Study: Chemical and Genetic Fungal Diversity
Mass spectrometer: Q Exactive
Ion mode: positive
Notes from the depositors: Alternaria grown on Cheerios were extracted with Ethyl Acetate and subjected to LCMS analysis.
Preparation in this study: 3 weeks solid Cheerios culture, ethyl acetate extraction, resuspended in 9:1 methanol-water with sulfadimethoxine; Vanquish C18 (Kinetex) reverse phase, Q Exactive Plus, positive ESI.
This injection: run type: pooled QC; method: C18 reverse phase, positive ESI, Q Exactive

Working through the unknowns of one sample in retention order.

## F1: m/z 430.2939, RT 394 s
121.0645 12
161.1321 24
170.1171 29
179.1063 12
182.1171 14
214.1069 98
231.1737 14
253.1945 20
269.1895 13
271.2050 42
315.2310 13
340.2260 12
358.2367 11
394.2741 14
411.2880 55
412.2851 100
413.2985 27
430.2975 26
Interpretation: [M+H]+ of C26H39NO4; best candidate, uncertain: CCC(C)c1c(O)c(C(=O)C2C3C(C)CC(C)CC3C=CC2C2(C)OC2C)c(O)n1C.
Annotated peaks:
  430.2975 = C26H40NO4+ (precursor)
  412.2851 = C26H38NO3+ (loss of H2O)
  394.2741 = C26H36NO2+ (loss of 2 H2O)
  358.2367 = C22H32NO3+ (loss of C4H8O)
  340.2260 = C22H30NO2+ (loss of C4H10O2)
  315.2310 = C21H31O2+
  271.2050 = C19H27O+
  269.1895 = C19H25O+
  253.1945 = C19H25+
  231.1737 = C16H23O+
  214.1069 = C10H16NO4+
  182.1171 = C10H16NO2+
  179.1063 = C11H15O2+
  170.1171 = C9H16NO2+
  161.1321 = C12H17+
  121.0645 = C8H9O+
Chance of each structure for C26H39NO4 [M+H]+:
  CCC(C)c1c(O)c(C(=O)C2C3C(C)CC(C)CC3C=CC2C2(C)OC2C)c(O)n1C: 0.55
  C=C(C(C)O)C1C=CC2CC(C)CC(C)C2C1C(O)=C1C(=O)C(C(C)CC)N(C)C1=O: 0.06
  CC1=CC2CC(C)CC(C)C2C(C(=O)C2=C(O)C(C(C)C)N(C)C2=O)C1C1(C)OC1C: 0.05
  CC(C)CC1C(=O)C(=C(O)C2C3C(C)CC(C)CC3C=CC2C2(C)OC2C)C(=O)N1C: 0.03
  other: 0.31

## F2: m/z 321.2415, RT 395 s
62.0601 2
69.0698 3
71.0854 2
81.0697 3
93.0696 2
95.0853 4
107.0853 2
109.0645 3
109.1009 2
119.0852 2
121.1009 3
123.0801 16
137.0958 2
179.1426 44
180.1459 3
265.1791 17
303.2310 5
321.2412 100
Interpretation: A weak lead: FA 20:4;O, C20H32O3, [M+H]+.
Annotated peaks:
  321.2412 = C20H33O3+ (precursor)
  303.2310 = C20H31O2+ (loss of H2O)
  265.1791 = C16H25O3+ (loss of C4H8)
  179.1426 = C12H19O+
  137.0958 = C9H13O+
  123.0801 = C8H11O+
  121.1009 = C9H13+
  119.0852 = C9H11+
  109.1009 = C8H13+
  109.0645 = C7H9O+
  107.0853 = C8H11+
  95.0853 = C7H11+
  93.0696 = C7H9+
  81.0697 = C6H9+
  71.0854 = C5H11+
  69.0698 = C5H9+

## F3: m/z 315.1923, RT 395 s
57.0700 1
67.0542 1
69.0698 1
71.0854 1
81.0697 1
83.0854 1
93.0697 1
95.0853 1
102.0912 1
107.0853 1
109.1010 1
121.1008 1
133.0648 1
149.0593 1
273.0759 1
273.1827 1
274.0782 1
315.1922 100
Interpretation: C18H28NaO3+; most likely C18H28O3 as [M+Na]+. No structure assigned.
Annotated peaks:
  315.1922 = C18H28NaO3+ (precursor)
  273.1827 = C16H26NaO2+ (loss of C2H2O)
  149.0593 = C9H9O2+
  133.0648 = C9H9O+
  121.1008 = C9H13+
  109.1010 = C8H13+
  107.0853 = C8H11+
  95.0853 = C7H11+
  93.0697 = C7H9+
  83.0854 = C6H11+
  81.0697 = C6H9+
  71.0854 = C5H11+
  69.0698 = C5H9+
  67.0542 = C5H7+
  57.0700 = C4H9+

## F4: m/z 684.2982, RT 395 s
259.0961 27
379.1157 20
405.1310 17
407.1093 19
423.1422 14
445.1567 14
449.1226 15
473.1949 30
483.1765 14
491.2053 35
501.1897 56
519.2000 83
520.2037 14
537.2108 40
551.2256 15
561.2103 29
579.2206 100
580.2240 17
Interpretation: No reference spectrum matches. No formula scored well.

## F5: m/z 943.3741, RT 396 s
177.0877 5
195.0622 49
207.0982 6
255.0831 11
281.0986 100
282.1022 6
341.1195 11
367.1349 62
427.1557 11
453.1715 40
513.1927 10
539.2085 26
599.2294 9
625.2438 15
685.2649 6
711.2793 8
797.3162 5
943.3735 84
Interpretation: C42H64NaO22+; most likely C42H64O22 as [M+Na]+. No structure assigned.
Annotated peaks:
  943.3735 = C42H64NaO22+ (precursor)
  797.3162 = C36H54NaO18+
  711.2793 = C32H48NaO16+
  685.2649 = C30H46NaO16+
  625.2438 = C28H42NaO14+
  599.2294 = C26H40NaO14+
  539.2085 = C24H36NaO12+
  513.1927 = C22H34NaO12+
  453.1715 = C20H30NaO10+
  427.1557 = C18H28NaO10+
  367.1349 = C16H24NaO8+
  341.1195 = C14H22NaO8+
  281.0986 = C12H18NaO6+
  255.0831 = C10H16NaO6+
  207.0982 = C10H16NaO3+
  195.0622 = C8H12NaO4+
  177.0877 = C9H14NaO2+
Chance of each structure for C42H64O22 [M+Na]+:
  CC(=O)OC(C)CC(=O)OC(C)CC(=O)OC(C)CC(=O)OC(C)CC(=O)OC(C)CC(=O)OC(C)CC(=O)OC(C)CC(=O)OC(C)CC(=O)OC(C)CC(=O)OC(C)CC(=O)O (in silico): 0.18
  other: 0.82

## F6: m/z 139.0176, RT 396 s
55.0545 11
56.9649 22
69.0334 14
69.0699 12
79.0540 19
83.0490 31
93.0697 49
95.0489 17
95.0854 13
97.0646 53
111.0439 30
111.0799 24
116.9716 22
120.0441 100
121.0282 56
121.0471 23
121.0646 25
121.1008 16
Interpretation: Reads as calcium adduct ion (CaC4H7N2O+). This scan alone may not settle the call.

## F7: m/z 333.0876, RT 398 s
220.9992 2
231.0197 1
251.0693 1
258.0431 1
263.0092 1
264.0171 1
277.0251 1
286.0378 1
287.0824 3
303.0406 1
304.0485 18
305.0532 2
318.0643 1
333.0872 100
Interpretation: Likely metal adduct ion.

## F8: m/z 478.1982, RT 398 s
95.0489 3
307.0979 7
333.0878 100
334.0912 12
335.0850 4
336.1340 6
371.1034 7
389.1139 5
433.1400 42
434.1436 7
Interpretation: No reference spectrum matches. Tentative formulas, best first: C24H33NO7P+, score 0.45. Mass differences fit C2H7N to 433.1400.

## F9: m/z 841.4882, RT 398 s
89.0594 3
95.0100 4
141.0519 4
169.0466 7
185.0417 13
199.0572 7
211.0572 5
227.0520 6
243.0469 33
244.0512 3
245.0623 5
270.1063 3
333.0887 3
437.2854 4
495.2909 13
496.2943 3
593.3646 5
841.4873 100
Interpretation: [M+Na]+ of C42H74O15; probably Roselipin 2B, CCC(C)CC(C)CC(C)C(OC1OC(COC(C)=O)C(O)C(O)C1O)C(C)C=C(C)C(O)C(C)C=C(C)C(O)C(C)C=C(C)C(=O)OCC(O)C(O)C(O)CO or a near isomer.
Annotated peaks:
  841.4873 = C42H74NaO15+ (precursor)
  593.3646 = C31H54NaO9+
  495.2909 = C25H44NaO8+
  437.2854 = C23H42NaO6+
  245.0623 = C8H14NaO7+
  243.0469 = C8H12NaO7+
  227.0520 = C8H12NaO6+
  211.0572 = C8H12NaO5+
  199.0572 = C7H12NaO5+
  185.0417 = C6H10NaO5+
  169.0466 = C6H10NaO4+
  141.0519 = C5H10NaO3+
  95.0100 = C3H4NaO2+
  89.0594 = C4H9O2+
Chance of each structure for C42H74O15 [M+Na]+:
  Roselipin 2B, CCC(C)CC(C)CC(C)C(OC1OC(COC(C)=O)C(O)C(O)C1O)C(C)C=C(C)C(O)C(C)C=C(C)C(O)C(C)C=C(C)C(=O)OCC(O)C(O)C(O)CO: 0.73
  other: 0.27

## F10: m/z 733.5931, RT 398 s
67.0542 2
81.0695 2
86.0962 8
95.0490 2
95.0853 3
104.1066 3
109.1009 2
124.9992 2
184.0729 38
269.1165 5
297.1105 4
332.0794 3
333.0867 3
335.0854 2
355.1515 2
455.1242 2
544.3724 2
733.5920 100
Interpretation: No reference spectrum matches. No formula scored well. Low-mass fragments fit 109.1009 C8H13+, 104.1066 C5H14NO+, 95.0853 C7H11+, 86.0962 C5H12N+, 81.0695 C6H9+, 67.0542 C5H7+.

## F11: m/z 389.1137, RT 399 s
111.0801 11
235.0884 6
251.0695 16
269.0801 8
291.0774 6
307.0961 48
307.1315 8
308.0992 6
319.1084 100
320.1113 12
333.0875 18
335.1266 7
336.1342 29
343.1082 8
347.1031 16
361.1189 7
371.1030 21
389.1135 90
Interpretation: C21H22ClO5+; most likely C21H21ClO5 as [M+H]+. No structure assigned.
Annotated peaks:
  389.1135 = C21H22ClO5+ (precursor)
  371.1030 = C21H20ClO4+ (loss of H2O)
  361.1189 = C20H22ClO4+ (loss of CO)
  347.1031 = C19H20ClO4+ (loss of C2H2O)
  343.1082 = C20H20ClO3+ (loss of CH2O2)
  336.1342 = C21H20O4+•
  335.1266 = C21H19O4+ (loss of H3ClO)
  333.0875 = C18H18ClO4+ (loss of C3H4O)
  319.1084 = C18H20ClO3+ (loss of C3H2O2)
  307.1315 = C20H19O3+ (loss of CH3ClO2)
  307.0961 = C19H15O4+ (loss of C2H7ClO)
  291.0774 = C16H16ClO3+ (loss of C5H6O2)
  269.0801 = C16H13O4+
  251.0695 = C16H11O3+
  235.0884 = C14H16ClO+
  111.0801 = C7H11O+

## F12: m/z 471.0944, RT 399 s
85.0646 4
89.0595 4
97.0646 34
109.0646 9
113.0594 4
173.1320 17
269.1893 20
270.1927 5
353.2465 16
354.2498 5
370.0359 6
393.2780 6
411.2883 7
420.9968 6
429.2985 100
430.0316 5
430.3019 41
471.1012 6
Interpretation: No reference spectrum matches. No formula scored well. Low-mass fragments fit 173.1320 C13H17+, 109.0646 C7H9O+, 97.0646 C6H9O+.

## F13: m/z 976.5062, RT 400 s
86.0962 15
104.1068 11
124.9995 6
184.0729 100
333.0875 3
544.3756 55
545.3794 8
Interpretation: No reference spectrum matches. No formula scored well. Low-mass fragments fit 104.1068 C5H14NO+, 86.0962 C5H12N+.

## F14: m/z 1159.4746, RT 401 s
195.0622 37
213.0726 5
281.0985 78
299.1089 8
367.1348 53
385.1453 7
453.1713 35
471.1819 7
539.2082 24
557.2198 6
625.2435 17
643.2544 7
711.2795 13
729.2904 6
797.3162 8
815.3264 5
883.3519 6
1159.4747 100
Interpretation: C52H80NaO27+; most likely C52H80O27 as [M+Na]+. No structure assigned.
Annotated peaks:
  1159.4747 = C52H80NaO27+ (precursor)
  883.3519 = C40H60NaO20+
  815.3264 = C36H56NaO19+
  797.3162 = C36H54NaO18+
  729.2904 = C32H50NaO17+
  711.2795 = C32H48NaO16+
  643.2544 = C28H44NaO15+
  471.1819 = C20H32NaO11+
  453.1713 = C20H30NaO10+
  385.1453 = C16H26NaO9+
  367.1348 = C16H24NaO8+
  299.1089 = C12H20NaO7+
  281.0985 = C12H18NaO6+
  213.0726 = C8H14NaO5+
  195.0622 = C8H12NaO4+
Chance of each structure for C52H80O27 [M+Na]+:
  CC(O)CC(=O)OC(C)CC(=O)OC(C)CC(=O)OC(C)CC(=O)OC(C)CC(=O)OC(C)CC(=O)OC(C)CC(=O)OC(C)CC(=O)OC(C)CC(=O)OC(C)CC(=O)OC(C)CC(=O)OC(C)CC(=O)OC(C)CC(=O)O (in silico): 0.18
  other: 0.82

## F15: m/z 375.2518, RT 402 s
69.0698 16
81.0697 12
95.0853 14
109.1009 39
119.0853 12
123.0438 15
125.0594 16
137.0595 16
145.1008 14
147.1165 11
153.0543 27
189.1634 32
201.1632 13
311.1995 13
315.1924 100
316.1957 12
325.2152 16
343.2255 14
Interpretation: C23H35O4+; most likely C23H34O4 as [M+H]+. No structure assigned. Class: Prenol lipids.
Annotated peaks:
  343.2255 = C22H31O3+ (loss of CH4O)
  325.2152 = C22H29O2+ (loss of CH6O2)
  311.1995 = C21H27O2+ (loss of C2H8O2)
  201.1632 = C15H21+
  189.1634 = C14H21+
  153.0543 = C8H9O3+
  147.1165 = C11H15+
  145.1008 = C11H13+
  137.0595 = C8H9O2+
  125.0594 = C7H9O2+
  123.0438 = C7H7O2+
  119.0853 = C9H11+
  109.1009 = C8H13+
  95.0853 = C7H11+
  81.0697 = C6H9+
  69.0698 = C5H9+

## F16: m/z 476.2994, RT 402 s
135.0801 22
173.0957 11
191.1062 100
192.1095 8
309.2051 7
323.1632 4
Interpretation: Likely CCCCOCCOCC(O)COc1ccc(C(C)(C)c2ccc(OCC3CO3)cc2)cc1 (C27H38O6, [M+NH4]+). Class: Benzene and substituted derivatives.
Annotated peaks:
  309.2051 = C18H29O4+ from *C(C)(C)c1ccc(OCC(O)COCCOCCCC)cc1
  191.1062 = C12H15O2+ from *C(C)(C)c1ccc(OCC2CO2)cc1
  173.0957 = C12H13O+
  135.0801 = C9H11O+
Chance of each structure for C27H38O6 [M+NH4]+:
  CCCCOCCOCC(O)COc1ccc(C(C)(C)c2ccc(OCC3CO3)cc2)cc1: 0.78
  other: 0.22

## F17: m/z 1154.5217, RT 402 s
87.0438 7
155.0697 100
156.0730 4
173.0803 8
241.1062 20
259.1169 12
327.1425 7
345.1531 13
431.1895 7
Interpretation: C52H84NO27+; most likely C52H80O27 as [M+NH4]+. No structure assigned. Class: Carboxylic acids and derivatives.
Annotated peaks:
  431.1895 = C20H31O10+
  345.1531 = C16H25O8+
  327.1425 = C16H23O7+
  259.1169 = C12H19O6+
  241.1062 = C12H17O5+
  173.0803 = C8H13O4+
  155.0697 = C8H11O3+
  87.0438 = C4H7O2+
Chance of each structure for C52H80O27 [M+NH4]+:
  CC(O)CC(=O)OC(C)CC(=O)OC(C)CC(=O)OC(C)CC(=O)OC(C)CC(=O)OC(C)CC(=O)OC(C)CC(=O)OC(C)CC(=O)OC(C)CC(=O)OC(C)CC(=O)OC(C)CC(=O)OC(C)CC(=O)OC(C)CC(=O)O (in silico): 0.19
  other: 0.81

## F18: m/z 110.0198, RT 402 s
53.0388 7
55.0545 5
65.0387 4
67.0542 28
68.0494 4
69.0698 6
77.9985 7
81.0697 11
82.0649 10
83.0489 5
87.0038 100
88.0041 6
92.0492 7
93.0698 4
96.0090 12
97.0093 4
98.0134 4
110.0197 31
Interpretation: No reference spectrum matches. No formula scored well.

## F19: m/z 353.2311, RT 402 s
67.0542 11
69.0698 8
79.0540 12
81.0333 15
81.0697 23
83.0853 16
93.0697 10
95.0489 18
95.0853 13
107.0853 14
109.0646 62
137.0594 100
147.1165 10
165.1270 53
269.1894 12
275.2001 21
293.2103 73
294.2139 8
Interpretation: C20H33O5+; most likely C20H32O5 as [M+H]+. No structure assigned.
Annotated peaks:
  293.2103 = C18H29O3+ (loss of C2H4O2)
  275.2001 = C18H27O2+ (loss of C2H6O3)
  269.1894 = C19H25O+ (loss of CH8O4)
  165.1270 = C11H17O+
  147.1165 = C11H15+
  137.0594 = C8H9O2+
  109.0646 = C7H9O+
  107.0853 = C8H11+
  95.0853 = C7H11+
  95.0489 = C6H7O+
  93.0697 = C7H9+
  83.0853 = C6H11+
  81.0697 = C6H9+
  81.0333 = C5H5O+
  79.0540 = C6H7+
  69.0698 = C5H9+
  67.0542 = C5H7+

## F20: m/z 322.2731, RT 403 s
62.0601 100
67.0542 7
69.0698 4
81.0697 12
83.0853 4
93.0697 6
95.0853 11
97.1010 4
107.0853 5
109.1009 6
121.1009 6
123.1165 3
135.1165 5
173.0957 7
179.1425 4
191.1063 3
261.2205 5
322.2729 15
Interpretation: A weak lead: NAE 18:3, C20H35NO2, [M+H]+.
Annotated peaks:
  322.2729 = C20H36NO2+ (precursor)
  261.2205 = C18H29O+ (loss of C2H7NO)
  179.1425 = C12H19O+
  173.0957 = C12H13O+
  135.1165 = C10H15+
  121.1009 = C9H13+
  109.1009 = C8H13+
  107.0853 = C8H11+
  95.0853 = C7H11+
  93.0697 = C7H9+
  81.0697 = C6H9+
  67.0542 = C5H7+
  62.0601 = C2H8NO+

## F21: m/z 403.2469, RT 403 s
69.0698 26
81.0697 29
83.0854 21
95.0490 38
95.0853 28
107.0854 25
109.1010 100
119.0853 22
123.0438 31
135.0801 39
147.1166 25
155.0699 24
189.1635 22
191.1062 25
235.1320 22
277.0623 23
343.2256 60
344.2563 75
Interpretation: C24H35O5+; most likely C24H34O5 as [M+H]+. No structure assigned. Class: Prenol lipids.
Annotated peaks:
  343.2256 = C22H31O3+ (loss of C2H4O2)
  235.1320 = C14H19O3+
  191.1062 = C12H15O2+
  189.1635 = C14H21+
  155.0699 = C8H11O3+
  147.1166 = C11H15+
  135.0801 = C9H11O+
  123.0438 = C7H7O2+
  119.0853 = C9H11+
  109.1010 = C8H13+
  107.0854 = C8H11+
  95.0853 = C7H11+
  95.0490 = C6H7O+
  83.0854 = C6H11+
  81.0697 = C6H9+
  69.0698 = C5H9+

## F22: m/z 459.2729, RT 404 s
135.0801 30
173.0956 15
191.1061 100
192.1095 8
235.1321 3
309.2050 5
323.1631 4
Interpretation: Likely CCCCOCCOCC(O)COc1ccc(C(C)(C)c2ccc(OCC3CO3)cc2)cc1 (C27H38O6, [M+H]+). Class: Benzene and substituted derivatives.
Annotated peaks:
  309.2050 = C18H29O4+ from *C(C)(C)c1ccc(OCC(O)COCCOCCCC)cc1
  191.1061 = C12H15O2+ from *C(C)(C)c1ccc(OCC2CO2)cc1
  173.0956 = C12H13O+
  135.0801 = C9H11O+
Chance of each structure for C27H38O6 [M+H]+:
  CCCCOCCOCC(O)COc1ccc(C(C)(C)c2ccc(OCC3CO3)cc2)cc1: 0.71
  other: 0.29

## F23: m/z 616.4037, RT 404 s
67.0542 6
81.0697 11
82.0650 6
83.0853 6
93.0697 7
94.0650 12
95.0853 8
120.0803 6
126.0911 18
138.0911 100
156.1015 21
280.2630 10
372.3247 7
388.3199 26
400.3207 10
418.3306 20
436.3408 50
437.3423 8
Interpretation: C32H58NO10+; most likely C32H57NO10 as [M+H]+. No structure assigned.
Annotated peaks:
  436.3408 = C26H46NO4+
  418.3306 = C26H44NO3+
  388.3199 = C25H42NO2+
  372.3247 = C25H42NO+
  280.2630 = C18H34NO+
  156.1015 = C8H14NO2+
  138.0911 = C8H12NO+
  126.0911 = C7H12NO+
  120.0803 = C8H10N+
  95.0853 = C7H11+
  94.0650 = C6H8N+
  93.0697 = C7H9+
  83.0853 = C6H11+
  82.0650 = C5H8N+
  81.0697 = C6H9+
  67.0542 = C5H7+

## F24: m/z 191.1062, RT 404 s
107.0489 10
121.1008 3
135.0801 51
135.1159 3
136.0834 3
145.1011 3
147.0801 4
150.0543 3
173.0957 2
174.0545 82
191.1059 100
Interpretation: Composition C12H15O2+; not identified further.

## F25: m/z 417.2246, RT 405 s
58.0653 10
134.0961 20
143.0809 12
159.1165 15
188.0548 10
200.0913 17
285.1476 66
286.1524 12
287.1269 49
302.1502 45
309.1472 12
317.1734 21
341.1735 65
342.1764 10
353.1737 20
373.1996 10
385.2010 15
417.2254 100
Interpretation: C24H33O6+; most likely C24H32O6 as [M+H]+. No structure assigned.
Annotated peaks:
  417.2254 = C24H33O6+ (precursor)
  385.2010 = C23H29O5+ (loss of CH4O)
  373.1996 = C22H29O5+ (loss of C2H4O)
  353.1737 = C22H25O4+ (loss of C2H8O2)
  341.1735 = C21H25O4+ (loss of C3H8O2)
  317.1734 = C19H25O4+
  302.1502 = C18H22O4+•
  287.1269 = C17H19O4+
  285.1476 = C18H21O3+
  159.1165 = C12H15+
